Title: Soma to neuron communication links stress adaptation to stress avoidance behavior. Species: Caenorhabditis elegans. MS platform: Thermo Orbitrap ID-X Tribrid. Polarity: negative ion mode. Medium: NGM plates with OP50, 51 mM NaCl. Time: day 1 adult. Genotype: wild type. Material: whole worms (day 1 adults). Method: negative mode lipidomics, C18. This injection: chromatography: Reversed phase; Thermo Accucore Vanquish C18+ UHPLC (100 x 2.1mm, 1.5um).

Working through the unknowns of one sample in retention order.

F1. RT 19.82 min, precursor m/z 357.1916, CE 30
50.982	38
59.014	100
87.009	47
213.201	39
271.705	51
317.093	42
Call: The ion is C18H29O7-. This scan alone may not settle the call. Some main peaks are unassigned, so the spectrum may be mixed. The spectrum may be mixed.

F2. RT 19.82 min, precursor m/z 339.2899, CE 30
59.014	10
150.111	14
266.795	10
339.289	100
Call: Best ion formula, uncertain: C21H39O3-. This scan alone may not settle the call. The spectrum may be mixed.

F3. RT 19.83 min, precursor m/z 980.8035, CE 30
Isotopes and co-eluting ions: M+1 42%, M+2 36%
179.902	7
281.248	100	C18H33O2-
295.265	11	C19H35O2-
511.567	7
946.207	7
980.803	48	C58H111NO8P- (precursor)
Call: Likely formula C58H112NO8P ([M-H]-, ion C58H111NO8P-).

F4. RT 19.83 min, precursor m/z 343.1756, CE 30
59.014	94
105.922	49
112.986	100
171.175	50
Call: Best ion formula, uncertain: C17H27O7-. This scan alone may not settle the call. The spectrum may be mixed.

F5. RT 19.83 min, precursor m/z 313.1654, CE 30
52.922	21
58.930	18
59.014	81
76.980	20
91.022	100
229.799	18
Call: The ion is C16H25O6-. Another ion of the same compound would help confirm this. Some main peaks are unassigned, so the spectrum may be mixed. The spectrum may be mixed.

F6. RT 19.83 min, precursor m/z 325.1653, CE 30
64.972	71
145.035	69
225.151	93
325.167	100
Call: Best ion formula, uncertain: C17H25O6-. The spectrum may be mixed.

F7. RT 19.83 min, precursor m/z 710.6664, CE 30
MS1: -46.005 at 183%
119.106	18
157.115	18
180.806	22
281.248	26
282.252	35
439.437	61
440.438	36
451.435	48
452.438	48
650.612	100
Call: Best ion formula, uncertain: C44H88NO5-.

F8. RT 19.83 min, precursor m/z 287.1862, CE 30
59.014	100	C2H3O2-
87.009	2
185.963	6
203.973	11
227.973	19
228.981	4
Call: Best ion formula, uncertain: C15H27O5-. Another ion of the same compound would help confirm this. The spectrum may be mixed.

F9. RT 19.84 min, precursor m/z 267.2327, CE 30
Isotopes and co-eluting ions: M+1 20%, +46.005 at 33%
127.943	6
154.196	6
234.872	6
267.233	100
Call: Best ion formula, uncertain: C17H31O2-. Another ion of the same compound would help confirm this.

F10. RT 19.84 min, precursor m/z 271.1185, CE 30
54.924	29
55.019	36	C3H3O-
59.014	61	C2H3O2-
87.009	41	C3H3O3-
99.045	42	C5H7O2-
183.103	51	C10H15O3- loss of C3H4O3
225.186	36
271.120	100	C13H19O6- (precursor)
Call: Best ion formula, uncertain: C13H19O6-. The spectrum may be mixed.

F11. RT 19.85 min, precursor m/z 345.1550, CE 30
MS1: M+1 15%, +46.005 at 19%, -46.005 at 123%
59.014	100	C2H3O2-
75.912	19
87.009	27	C3H3O3-
97.067	26	C6H9O-
118.860	18
173.109	21
345.155	43	C16H25O8- (precursor)
Call: The ion is C16H25O8-. This scan alone may not settle the call.

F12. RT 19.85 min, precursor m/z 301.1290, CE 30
57.034	28	C3H5O-
59.014	71	C2H3O2-
73.034	19
77.055	18
113.061	18	C6H9O2-
115.839	19
121.029	100	C7H5O2-
212.946	20
226.288	22
241.109	21	C12H17O5- loss of C2H4O2
Call: Best ion formula, uncertain: C14H21O7-. The spectrum may be mixed.

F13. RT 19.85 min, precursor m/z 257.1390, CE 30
59.014	37	C2H3O2-
87.009	22	C3H3O3-
177.128	22	C12H17O- loss of CH4O4
257.140	100	C13H21O5- (precursor)
Call: Likely formula C13H22O5 ([M-H]-, ion C13H21O5-). The spectrum may be mixed.

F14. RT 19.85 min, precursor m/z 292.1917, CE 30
59.014	32	C2H3O2-
61.988	100
73.885	24
193.161	42	C13H21O- loss of C4H5NO2
248.203	63
Call: Best ion formula, uncertain: C17H26NO3-. Another ion of the same compound would help confirm this. The spectrum may be mixed.

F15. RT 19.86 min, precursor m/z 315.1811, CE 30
55.022	17
59.014	100	C2H3O2-
87.009	26	C3H3O3-
90.865	14
178.009	15
211.161	15
230.209	16
237.043	15
Call: The ion is C16H27O6-. This scan alone may not settle the call. The spectrum may be mixed.

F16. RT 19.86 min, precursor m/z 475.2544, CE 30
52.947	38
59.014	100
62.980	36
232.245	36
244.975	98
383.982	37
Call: Best ion formula, uncertain: C23H39O10-. Another ion of the same compound would help confirm this. Some main peaks are unassigned, so the spectrum may be mixed. The spectrum may be mixed.
